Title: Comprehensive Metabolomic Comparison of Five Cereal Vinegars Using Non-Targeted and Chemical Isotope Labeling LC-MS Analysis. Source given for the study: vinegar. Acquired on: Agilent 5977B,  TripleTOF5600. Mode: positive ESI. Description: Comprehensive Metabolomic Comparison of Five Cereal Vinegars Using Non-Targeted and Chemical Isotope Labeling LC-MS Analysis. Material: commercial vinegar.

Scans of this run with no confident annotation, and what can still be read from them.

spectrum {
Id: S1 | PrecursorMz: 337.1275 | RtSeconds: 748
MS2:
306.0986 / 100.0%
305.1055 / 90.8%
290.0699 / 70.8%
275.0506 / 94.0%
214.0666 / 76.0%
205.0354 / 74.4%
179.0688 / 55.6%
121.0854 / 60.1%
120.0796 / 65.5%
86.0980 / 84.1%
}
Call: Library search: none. No confident formula. Fragments with one fitting formula: 121.0854 C5H13O3+.

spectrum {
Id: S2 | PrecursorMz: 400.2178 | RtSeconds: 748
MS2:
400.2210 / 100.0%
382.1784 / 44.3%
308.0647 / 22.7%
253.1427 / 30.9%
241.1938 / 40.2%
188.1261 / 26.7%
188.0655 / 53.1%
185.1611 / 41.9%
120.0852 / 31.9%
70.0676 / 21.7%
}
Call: Ion formula C20H31N3NaO4+; adduct and structure open. This ion alone may not settle the call.

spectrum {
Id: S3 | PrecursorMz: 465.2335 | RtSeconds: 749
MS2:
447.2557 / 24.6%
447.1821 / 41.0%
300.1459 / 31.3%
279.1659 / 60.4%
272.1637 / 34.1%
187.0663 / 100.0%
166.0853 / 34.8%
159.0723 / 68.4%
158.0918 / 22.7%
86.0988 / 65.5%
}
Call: Ion formula probably C22H33N4O7+.
Peak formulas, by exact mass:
300.1459 C14H22NO6+
279.1659 C10H23N4O5+
272.1637 C17H22NO2+
158.0918 C6H12N3O2+

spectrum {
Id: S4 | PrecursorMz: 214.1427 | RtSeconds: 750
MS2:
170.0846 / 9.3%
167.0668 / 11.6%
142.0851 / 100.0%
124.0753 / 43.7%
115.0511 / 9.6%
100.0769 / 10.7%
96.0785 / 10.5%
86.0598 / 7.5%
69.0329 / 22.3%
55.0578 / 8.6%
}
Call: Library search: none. No confident formula. Fragments with one fitting formula: 86.0598 C4H8NO+.

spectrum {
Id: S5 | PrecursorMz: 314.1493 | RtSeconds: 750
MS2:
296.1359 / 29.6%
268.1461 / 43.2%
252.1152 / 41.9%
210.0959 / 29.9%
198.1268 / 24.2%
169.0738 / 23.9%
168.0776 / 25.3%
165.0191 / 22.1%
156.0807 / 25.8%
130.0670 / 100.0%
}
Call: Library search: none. No confident formula. Neutral losses: CH2O2 to 268.1461. Fragments with one fitting formula: 156.0807 C11H10N+.

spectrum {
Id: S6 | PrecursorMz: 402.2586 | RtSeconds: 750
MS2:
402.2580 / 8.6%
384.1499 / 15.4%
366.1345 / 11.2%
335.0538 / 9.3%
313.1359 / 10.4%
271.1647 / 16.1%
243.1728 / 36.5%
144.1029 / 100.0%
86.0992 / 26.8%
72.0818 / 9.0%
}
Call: Ion C19H36N3O6+, likely [M+H]+ of C19H35N3O6; structure open.
Peak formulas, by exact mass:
402.2580 C19H36N3O6+ precursor
271.1647 C13H23N2O4+
243.1728 C17H23O+
144.1029 C7H14NO2+
72.0818 C4H10N+
Chance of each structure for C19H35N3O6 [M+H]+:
CCC(C)C(NC(=O)C(NC(=O)C(NC(=O)C(C)O)C(C)C)C(C)C)C(=O)O (in silico) 0.08
CC(C)CC(NC(=O)C(NC(=O)C(NC(=O)C(C)O)C(C)C)C(C)C)C(=O)O (in silico) 0.05
other 0.87

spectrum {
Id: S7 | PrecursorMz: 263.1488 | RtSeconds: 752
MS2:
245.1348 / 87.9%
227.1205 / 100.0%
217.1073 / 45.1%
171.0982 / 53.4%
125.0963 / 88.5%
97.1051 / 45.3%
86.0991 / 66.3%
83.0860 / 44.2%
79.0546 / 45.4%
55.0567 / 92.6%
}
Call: Ion C12H23O6+, likely [M+H]+ of C12H22O6; structure open. Some main peaks are unassigned, so the spectrum may be mixed.

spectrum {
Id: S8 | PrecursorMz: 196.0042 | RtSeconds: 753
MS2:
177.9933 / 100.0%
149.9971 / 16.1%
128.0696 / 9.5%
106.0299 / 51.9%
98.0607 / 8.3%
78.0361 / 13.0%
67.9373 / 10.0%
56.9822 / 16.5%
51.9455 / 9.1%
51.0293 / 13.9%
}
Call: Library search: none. No confident formula. Neutral losses: H2O to 177.9933.

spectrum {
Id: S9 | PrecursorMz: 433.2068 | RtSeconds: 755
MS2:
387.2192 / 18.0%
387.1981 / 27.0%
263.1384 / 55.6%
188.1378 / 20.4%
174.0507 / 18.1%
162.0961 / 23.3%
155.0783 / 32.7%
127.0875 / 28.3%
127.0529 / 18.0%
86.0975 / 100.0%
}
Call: Ion formula probably C21H29N4O6+. The call may need more than this one scan.
Peak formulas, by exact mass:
263.1384 C14H19N2O3+
174.0507 C5H8N3O4+
127.0875 C6H11N2O+
86.0975 C5H12N+

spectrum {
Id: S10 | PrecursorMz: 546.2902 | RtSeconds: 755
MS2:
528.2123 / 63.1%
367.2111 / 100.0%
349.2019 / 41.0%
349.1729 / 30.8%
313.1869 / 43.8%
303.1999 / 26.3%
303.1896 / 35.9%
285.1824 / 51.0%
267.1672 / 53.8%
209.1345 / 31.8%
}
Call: Ion formula C26H44NO11+; adduct and structure open.

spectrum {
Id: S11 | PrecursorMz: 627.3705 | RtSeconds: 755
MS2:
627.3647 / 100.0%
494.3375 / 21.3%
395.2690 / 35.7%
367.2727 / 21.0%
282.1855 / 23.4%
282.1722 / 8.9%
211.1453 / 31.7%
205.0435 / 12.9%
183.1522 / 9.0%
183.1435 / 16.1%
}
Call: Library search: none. No confident formula.

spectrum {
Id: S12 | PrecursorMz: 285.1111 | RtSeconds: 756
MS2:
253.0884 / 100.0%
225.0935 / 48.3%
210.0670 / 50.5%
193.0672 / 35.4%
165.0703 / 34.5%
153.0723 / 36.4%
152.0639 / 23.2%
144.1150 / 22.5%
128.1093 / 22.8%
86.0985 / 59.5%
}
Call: Ion C17H17O4+, likely [M+H]+ of C17H16O4; structure open.

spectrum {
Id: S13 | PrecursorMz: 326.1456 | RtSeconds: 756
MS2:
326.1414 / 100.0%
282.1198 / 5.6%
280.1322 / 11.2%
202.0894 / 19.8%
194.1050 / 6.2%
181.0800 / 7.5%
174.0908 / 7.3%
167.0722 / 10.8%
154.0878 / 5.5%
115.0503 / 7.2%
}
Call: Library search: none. No confident formula. Neutral losses: C5H8O4 to 194.1050.

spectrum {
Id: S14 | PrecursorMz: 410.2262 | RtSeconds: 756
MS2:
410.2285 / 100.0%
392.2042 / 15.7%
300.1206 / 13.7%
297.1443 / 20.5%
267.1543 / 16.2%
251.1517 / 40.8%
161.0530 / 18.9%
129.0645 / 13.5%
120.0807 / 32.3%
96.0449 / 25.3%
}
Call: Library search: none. No confident formula. Fragments with one fitting formula: 120.0807 C8H10N+. Commonly read as 120.0807 (phenylalanine immonium), though other structures fit.

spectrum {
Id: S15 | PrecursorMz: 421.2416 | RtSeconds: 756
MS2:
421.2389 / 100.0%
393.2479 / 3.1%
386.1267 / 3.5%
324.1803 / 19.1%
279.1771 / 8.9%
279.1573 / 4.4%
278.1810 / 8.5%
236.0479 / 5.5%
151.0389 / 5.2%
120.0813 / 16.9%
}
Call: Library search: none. No confident formula. Neutral losses: CO to 393.2479. Fragments with one fitting formula: 120.0813 C8H10N+. Commonly read as 120.0813 (phenylalanine immonium), though other structures fit.

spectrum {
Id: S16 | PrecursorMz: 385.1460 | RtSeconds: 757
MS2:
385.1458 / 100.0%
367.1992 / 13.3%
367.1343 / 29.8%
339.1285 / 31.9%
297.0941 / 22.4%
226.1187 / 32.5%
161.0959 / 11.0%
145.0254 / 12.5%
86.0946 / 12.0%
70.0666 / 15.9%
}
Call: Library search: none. No confident formula.

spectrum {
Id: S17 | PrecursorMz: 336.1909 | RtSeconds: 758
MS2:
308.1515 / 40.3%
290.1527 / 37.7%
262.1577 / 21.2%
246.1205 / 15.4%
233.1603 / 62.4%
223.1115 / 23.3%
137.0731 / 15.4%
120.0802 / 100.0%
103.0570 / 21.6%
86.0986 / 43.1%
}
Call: Ion C17H26N3O4+, likely [M+H]+ of C17H25N3O4; structure open.

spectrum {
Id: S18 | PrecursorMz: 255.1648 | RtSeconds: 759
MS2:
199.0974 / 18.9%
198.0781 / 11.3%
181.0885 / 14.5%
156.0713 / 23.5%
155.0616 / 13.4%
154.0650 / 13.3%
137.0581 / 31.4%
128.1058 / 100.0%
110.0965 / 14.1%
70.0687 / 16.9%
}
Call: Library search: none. No confident formula. Fragments with one fitting formula: 110.0965 C7H12N+.

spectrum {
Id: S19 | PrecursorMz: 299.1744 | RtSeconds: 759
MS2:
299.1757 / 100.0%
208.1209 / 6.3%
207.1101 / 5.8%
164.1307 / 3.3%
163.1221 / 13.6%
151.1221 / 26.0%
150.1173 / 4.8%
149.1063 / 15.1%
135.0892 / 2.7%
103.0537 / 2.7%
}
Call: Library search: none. Formula candidates: C18H23N2O2+ 0.92. Top candidate: [M+H]+ of C18H22N2O2. If C18H23N2O2+: fragments: 163.1221 C10H15N2+, 151.1221 C9H15N2+, 149.1063 C9H13N2+, 103.0537 C8H7+.

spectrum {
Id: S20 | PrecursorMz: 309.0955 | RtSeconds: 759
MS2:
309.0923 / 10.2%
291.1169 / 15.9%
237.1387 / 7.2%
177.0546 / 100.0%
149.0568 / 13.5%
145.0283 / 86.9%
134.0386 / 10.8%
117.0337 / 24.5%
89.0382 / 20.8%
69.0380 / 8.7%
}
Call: Ion C15H17O7+, likely [M+H]+ of C15H16O7; structure open. Class: Cinnamic acids and derivatives. This scan alone may not settle the call.
Peak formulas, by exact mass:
177.0546 C10H9O3+
145.0283 C9H5O2+
117.0337 C8H5O+
89.0382 C7H5+

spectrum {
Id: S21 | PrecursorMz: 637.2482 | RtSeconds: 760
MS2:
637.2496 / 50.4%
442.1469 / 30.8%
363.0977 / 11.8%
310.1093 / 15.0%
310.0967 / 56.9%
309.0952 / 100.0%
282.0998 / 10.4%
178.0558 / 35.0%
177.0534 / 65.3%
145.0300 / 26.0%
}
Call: Ion formula probably C27H42NO16+. What was isolated is the M+1 isotope of that ion.

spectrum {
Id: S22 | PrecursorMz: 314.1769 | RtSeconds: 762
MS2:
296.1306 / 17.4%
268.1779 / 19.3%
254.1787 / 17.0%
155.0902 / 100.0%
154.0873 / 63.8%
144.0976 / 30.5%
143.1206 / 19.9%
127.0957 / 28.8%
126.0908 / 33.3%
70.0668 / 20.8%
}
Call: Ion formula probably C15H25N2O5+. What was isolated is the M+1 isotope of that ion.

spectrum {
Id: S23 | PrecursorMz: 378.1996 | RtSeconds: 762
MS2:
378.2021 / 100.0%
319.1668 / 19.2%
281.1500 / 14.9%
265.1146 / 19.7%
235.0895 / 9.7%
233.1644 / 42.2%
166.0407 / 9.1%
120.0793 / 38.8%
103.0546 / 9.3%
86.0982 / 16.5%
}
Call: Ion C17H29N3NaO5+, likely [M+Na]+ of C17H29N3O5; structure open. This ion alone may not settle the call.
Peak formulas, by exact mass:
378.2021 C17H29N3NaO5+ precursor
319.1668 C17H23N2O4+ loss of H6NNaO
281.1500 C14H21N2O4+ loss of C3H8NNaO
265.1146 C11H18N2NaO4+
233.1644 C14H21N2O+
120.0793 C6H11NNa+
103.0546 C8H7+

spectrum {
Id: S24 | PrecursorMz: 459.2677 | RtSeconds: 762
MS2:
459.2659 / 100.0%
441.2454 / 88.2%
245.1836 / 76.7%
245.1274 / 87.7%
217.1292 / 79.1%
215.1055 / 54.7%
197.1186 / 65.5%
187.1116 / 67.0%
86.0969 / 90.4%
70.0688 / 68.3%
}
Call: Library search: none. No confident formula. Fragments with one fitting formula: 86.0969 C5H12N+. Commonly read as 86.0969 (leucine or isoleucine immonium), though other structures fit.

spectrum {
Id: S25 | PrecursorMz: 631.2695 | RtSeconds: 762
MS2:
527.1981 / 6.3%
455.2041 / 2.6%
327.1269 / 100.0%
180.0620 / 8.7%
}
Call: Ion C32H40N4NaO8+, likely [2M+Na]+ of C16H20N2O4; structure open. Class: Carboxylic acids and derivatives. This ion alone may not settle the call.
Peak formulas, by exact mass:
327.1269 C11H20N4NaO6+

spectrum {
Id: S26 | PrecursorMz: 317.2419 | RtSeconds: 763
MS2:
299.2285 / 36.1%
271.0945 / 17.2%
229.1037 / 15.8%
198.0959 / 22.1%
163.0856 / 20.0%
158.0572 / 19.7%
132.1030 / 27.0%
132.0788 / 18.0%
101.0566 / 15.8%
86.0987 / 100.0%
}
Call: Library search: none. No confident formula.

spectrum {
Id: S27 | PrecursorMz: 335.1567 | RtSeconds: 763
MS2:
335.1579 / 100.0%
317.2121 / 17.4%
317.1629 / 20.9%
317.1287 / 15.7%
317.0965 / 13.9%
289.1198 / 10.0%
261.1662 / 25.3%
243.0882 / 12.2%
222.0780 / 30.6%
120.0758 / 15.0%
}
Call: Ion formula C15H24N2NaO5+; adduct and structure open. This ion alone may not settle the call.

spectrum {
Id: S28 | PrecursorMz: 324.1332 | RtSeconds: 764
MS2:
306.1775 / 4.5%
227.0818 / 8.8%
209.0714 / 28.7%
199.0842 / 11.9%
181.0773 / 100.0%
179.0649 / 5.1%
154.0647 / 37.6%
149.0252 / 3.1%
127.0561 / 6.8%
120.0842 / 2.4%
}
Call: [M+H]+ of C18H17N3O3; best candidate, uncertain: Cc1nc(C(=O)N2CCCC2C(=O)O)cc2c1[nH]c1ccccc12.
Peak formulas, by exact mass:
227.0818 C13H11N2O2+ loss of C5H7NO
209.0714 C13H9N2O+
181.0773 C12H9N2+
154.0647 C11H8N+
Chance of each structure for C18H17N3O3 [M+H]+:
Cc1nc(C(=O)N2CCCC2C(=O)O)cc2c1[nH]c1ccccc12 0.54
other 0.46

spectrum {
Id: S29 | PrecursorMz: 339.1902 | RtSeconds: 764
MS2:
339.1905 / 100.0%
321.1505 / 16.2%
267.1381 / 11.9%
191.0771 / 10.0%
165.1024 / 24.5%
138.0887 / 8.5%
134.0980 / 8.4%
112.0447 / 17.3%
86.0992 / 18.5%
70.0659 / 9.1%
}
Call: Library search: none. No confident formula. Fragments with one fitting formula: 70.0659 C4H8N+. Commonly read as 70.0659 (proline immonium), though other structures fit.

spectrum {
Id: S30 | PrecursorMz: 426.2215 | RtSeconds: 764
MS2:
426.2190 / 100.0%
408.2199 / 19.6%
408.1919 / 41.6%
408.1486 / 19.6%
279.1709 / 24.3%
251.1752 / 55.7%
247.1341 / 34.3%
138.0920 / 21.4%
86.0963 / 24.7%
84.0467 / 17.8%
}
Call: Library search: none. No confident formula. Fragments with one fitting formula: 138.0920 C8H12NO+, 86.0963 C5H12N+. Commonly read as 86.0963 (leucine or isoleucine immonium), though other structures fit.
